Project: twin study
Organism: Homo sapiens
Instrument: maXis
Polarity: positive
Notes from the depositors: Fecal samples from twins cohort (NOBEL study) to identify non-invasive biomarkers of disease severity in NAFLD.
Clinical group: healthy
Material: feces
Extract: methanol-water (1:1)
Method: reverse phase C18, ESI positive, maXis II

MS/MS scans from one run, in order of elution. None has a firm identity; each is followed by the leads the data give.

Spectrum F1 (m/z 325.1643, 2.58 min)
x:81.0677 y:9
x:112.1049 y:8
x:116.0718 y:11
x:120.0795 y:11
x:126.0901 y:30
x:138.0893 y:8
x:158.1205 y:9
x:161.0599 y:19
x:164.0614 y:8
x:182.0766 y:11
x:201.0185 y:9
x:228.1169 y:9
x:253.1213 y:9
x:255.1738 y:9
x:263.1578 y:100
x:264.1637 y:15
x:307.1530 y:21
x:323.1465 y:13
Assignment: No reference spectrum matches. No formula scored well. Mass differences fit H2O to 307.1530.

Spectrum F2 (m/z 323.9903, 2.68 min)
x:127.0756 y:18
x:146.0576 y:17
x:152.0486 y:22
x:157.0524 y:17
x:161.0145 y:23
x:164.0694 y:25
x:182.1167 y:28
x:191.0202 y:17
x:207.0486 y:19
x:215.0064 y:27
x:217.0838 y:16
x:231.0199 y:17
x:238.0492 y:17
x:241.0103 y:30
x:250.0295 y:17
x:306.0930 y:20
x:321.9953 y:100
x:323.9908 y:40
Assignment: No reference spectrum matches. No formula scored well.

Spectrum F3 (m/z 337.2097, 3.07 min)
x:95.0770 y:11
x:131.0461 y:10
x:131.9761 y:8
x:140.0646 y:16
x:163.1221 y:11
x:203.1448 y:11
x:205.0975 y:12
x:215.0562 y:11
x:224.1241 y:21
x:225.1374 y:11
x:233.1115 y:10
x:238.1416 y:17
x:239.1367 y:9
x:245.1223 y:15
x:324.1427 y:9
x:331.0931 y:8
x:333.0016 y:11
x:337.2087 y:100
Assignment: Ion formula probably C16H30N2NaO4+.

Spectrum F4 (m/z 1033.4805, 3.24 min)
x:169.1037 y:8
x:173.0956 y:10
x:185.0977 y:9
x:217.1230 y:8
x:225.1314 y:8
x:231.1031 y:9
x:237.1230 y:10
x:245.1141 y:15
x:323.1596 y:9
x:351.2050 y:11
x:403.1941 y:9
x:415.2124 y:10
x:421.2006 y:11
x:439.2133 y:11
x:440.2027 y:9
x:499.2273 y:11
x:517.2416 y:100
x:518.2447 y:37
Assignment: Ion formula probably C56H73O18+. Another ion of the same compound would help confirm this. Estimated probability 0.70.
Fragment ions: m/z 173.0956 C12H13O+ | m/z 225.1314 C9H21O6+ | m/z 403.1941 C19H31O9+ | m/z 421.2006 C26H29O5+ | m/z 517.2416 C28H37O9+

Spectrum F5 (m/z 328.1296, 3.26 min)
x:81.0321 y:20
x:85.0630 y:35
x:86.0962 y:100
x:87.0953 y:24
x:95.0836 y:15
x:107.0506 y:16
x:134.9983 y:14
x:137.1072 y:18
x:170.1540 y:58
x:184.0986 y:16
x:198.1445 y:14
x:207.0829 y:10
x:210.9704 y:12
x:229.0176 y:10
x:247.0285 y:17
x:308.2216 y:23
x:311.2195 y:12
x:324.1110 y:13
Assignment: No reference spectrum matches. No formula scored well. By mass alone: 170.1540 C10H20NO+, 137.1072 C8H13N2+, 86.0962 C5H12N+.

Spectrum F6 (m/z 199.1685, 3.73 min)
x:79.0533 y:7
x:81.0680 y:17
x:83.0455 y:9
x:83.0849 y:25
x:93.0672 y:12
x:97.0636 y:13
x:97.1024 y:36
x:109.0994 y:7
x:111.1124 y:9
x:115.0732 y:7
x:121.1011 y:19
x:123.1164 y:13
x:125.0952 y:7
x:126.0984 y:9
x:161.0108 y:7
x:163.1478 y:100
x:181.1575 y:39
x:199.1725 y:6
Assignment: Ion formula probably C12H23O2+. Possibly formed in the source. Estimated probability 0.55.
Fragment ions: m/z 79.0533 C6H7+ | m/z 83.0849 C6H11+ | m/z 97.0636 C6H9O+ | m/z 121.1011 C9H13+ (loss of C3H10O2) | m/z 123.1164 C9H15+ (loss of C3H8O2) | m/z 125.0952 C8H13O+ (loss of C4H10O) | m/z 163.1478 C12H19+ (loss of 2 H2O) | m/z 181.1575 C12H21O+ (loss of H2O)

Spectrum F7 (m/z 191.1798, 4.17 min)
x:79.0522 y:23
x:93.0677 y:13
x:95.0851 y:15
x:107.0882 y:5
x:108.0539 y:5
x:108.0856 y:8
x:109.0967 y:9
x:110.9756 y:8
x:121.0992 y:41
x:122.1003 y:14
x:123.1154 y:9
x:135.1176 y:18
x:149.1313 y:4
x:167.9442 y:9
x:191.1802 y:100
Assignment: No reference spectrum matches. No formula scored well. Mass differences fit C4H8 to 135.1176. By mass alone: 149.1313 C11H17+, 95.0851 C7H11+.

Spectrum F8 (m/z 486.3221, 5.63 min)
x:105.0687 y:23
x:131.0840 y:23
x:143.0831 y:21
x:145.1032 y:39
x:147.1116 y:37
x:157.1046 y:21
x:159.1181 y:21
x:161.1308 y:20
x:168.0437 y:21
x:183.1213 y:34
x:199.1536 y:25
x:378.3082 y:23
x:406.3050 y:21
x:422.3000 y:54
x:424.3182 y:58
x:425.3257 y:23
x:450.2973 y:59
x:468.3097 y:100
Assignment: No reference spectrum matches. No formula scored well. Mass differences fit H2O to 468.3097. By mass alone: 147.1116 C6H15N2O2+, 105.0687 C8H9+.

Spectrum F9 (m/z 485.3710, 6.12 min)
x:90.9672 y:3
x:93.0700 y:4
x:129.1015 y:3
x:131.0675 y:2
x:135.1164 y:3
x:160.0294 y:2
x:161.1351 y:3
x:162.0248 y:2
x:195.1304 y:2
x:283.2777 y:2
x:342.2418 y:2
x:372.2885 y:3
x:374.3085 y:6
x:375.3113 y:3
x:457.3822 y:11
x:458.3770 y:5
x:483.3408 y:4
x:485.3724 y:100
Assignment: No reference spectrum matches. No formula scored well. By mass alone: 135.1164 C10H15+, 93.0700 C7H9+.

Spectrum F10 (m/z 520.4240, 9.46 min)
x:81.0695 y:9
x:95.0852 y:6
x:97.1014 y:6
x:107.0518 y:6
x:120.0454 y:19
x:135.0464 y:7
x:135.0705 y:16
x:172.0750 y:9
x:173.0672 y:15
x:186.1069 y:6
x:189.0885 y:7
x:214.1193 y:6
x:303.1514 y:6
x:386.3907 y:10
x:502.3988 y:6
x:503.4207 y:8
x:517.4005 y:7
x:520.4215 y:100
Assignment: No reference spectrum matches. No formula scored well. By mass alone: 97.1014 C7H13+, 95.0852 C7H11+, 81.0695 C6H9+.
